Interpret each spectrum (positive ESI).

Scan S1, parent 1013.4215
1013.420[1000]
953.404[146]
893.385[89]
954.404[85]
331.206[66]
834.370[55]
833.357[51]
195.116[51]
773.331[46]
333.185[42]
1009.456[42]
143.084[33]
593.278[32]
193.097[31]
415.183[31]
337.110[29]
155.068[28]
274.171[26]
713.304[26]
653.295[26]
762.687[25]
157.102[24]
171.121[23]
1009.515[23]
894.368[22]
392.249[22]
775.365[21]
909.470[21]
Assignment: Tentative composition C46H70NaO23+. A better scan would help confirm this. Confidence 0.79. Observed at 5.2 min.
Assigned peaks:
  155.068: C6H12NaO3+
  195.116: C15H15+
  274.171: C21H22+•
  331.206: C24H27O+
  333.185: C23H25O2+
  337.110: C11H22NaO10+
  653.295: C34H46NaO11+
  773.331: C29H57O23+
  833.357: C40H58NaO17+
  953.404: C46H65O21+
  954.404: C44H67NaO21+•
  1013.420: C46H70NaO23+ precursor

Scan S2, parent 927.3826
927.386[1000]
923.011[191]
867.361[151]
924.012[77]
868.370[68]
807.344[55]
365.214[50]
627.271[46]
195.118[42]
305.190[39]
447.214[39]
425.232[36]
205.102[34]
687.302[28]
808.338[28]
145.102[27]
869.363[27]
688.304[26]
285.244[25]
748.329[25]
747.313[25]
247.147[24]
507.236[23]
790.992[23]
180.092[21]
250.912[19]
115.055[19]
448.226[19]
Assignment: Neutral losses: C2H4O2 to 867.361. By mass alone: 145.102 C11H13+. No confident formula. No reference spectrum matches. Observed at 5.1 min.

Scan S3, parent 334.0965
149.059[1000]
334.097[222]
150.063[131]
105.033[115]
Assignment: No confident formula. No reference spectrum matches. Observed at 5.3 min.

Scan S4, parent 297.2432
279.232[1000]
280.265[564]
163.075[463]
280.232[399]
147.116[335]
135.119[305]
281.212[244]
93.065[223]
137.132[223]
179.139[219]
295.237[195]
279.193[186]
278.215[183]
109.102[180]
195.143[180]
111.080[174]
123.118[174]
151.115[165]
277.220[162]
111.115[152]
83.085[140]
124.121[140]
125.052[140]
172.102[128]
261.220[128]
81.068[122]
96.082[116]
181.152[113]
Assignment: Tentative composition C18H33O3+. Much of the strong signal is not assigned to this ion. Observed at 5.1 min.

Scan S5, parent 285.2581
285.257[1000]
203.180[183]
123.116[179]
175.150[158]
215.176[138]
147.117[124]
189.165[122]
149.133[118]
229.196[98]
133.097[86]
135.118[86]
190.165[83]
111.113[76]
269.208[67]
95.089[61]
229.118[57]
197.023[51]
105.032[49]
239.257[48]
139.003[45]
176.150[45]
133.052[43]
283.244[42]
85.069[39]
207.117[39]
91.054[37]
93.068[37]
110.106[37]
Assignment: Composition C21H33+; not identified further. Observed at 5.4 min.

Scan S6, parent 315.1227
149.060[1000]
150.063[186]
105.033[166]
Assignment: [M+H]+ of C18H18O5; best candidate, uncertain: Diethylene glycol dibenzoate, O=C(OCCOCCOC(=O)c1ccccc1)c1ccccc1. Confidence 0.62. Observed at 5.3 min.
Assigned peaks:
  105.033: C7H5O+
  149.060: C9H9O2+
Candidates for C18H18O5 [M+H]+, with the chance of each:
  Diethylene glycol dibenzoate, O=C(OCCOCCOC(=O)c1ccccc1)c1ccccc1, p=0.62
  something else, p=0.38

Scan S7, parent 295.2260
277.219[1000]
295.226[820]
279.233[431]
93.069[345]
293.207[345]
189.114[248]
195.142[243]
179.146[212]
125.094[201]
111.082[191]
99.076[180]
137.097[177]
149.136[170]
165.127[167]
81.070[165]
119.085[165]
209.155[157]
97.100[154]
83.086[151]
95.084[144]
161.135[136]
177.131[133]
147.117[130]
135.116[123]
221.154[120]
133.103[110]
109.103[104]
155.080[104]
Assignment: Composition C18H31O3+; not identified further. Observed at 5.1 min.

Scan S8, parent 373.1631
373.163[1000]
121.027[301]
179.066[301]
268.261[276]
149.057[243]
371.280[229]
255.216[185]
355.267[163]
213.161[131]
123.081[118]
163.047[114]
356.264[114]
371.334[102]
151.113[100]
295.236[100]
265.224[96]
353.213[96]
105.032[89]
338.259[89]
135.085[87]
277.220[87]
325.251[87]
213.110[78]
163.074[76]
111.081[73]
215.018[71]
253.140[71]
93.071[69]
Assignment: Tentative composition C19H26NaO6+. A better scan would help confirm this. Observed at 5.1 min.

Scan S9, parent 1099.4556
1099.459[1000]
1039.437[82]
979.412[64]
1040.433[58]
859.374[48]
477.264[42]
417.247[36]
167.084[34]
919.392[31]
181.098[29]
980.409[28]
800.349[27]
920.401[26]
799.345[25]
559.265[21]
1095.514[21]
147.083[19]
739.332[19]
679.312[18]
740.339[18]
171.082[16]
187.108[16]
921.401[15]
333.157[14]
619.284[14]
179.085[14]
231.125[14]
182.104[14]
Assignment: Neutral losses: C2H4O2 to 1039.437, C6H12O6 to 919.392. No confident formula. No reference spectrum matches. Observed at 5.4 min.

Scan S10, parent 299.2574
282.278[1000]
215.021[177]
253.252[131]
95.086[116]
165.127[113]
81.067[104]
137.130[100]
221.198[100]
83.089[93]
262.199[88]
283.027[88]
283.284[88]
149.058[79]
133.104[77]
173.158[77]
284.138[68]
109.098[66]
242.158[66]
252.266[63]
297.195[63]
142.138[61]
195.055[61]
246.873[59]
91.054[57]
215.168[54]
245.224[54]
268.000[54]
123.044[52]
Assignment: Composition C18H35O3+; not identified further. A better scan would help confirm this. Much of the strong signal is not assigned to this ion. Observed at 5.4 min.

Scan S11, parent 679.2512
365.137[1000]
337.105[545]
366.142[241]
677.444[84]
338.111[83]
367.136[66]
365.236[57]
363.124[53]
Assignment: Formula candidates: C36H43N2O7S2+ (score 0.14, explains 87%). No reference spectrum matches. Observed at 5.4 min.

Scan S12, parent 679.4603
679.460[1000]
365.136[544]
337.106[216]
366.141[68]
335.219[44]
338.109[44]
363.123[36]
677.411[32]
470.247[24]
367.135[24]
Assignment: Tentative composition C33H68NaO12+. Another ion of the same compound would help confirm this. Observed at 5.2 min.

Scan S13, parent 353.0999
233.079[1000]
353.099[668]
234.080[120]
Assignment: C18H18NaO6+; most likely C18H18O6 as [M+Na]+. No structure assigned. Confidence 0.77. Observed at 5.4 min.
Assigned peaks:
  233.079: C11H14NaO4+
  353.099: C18H18NaO6+ precursor
Candidates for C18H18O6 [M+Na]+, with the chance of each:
  O=C(OCCOCCOC(=O)c1ccccc1O)c1ccccc1 (in silico), p=0.19
  something else, p=0.81

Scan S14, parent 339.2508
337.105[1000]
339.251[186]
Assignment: Tentative composition C18H36NaO4+. A better scan would help confirm this. Much of the strong signal is not assigned to this ion. Observed at 5.5 min.

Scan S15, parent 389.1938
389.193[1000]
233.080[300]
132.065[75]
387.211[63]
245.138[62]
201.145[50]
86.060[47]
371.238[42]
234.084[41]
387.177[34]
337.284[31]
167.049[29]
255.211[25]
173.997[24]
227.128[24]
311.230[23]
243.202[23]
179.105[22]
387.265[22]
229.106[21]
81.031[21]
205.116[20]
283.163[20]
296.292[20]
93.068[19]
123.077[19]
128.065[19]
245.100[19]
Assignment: Tentative composition C20H30NaO6+. Observed at 5.4 min.

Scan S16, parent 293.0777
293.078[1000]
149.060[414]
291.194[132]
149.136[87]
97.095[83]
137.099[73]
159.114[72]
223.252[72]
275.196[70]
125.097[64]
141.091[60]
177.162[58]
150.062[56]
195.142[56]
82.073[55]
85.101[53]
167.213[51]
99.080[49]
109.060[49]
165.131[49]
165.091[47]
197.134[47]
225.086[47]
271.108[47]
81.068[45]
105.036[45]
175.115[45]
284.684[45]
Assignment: Tentative composition C16H14NaO4+. A better scan would help confirm this. Observed at 5.4 min.

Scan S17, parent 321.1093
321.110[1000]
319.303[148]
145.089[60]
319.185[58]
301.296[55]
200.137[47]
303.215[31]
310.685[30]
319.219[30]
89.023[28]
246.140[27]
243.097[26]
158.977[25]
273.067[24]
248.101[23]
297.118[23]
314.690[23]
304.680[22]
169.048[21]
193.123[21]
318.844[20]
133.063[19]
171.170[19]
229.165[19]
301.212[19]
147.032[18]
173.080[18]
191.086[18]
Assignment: Tentative composition C18H18NaO4+. A better scan would help confirm this. Observed at 5.2 min.

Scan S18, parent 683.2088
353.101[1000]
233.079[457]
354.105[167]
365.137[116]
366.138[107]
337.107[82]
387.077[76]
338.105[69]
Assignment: Tentative composition C36H36NaO12+. A better scan would help confirm this. Confidence 0.81. Observed at 5.4 min.
Assigned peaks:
  233.079: C11H14NaO4+
  337.107: C20H17O5+

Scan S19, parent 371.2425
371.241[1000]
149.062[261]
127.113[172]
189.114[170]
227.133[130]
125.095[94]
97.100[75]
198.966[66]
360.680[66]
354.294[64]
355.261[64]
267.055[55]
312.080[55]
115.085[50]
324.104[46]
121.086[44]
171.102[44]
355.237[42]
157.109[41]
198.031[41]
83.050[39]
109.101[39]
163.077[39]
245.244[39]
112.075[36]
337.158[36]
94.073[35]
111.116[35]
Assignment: Tentative composition C20H35O6+. A better scan would help confirm this. Observed at 5.4 min.

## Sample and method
Sample origin: Homo sapiens
MS platform: maXis
Material: feces
Project: Danone fermentation study
Repository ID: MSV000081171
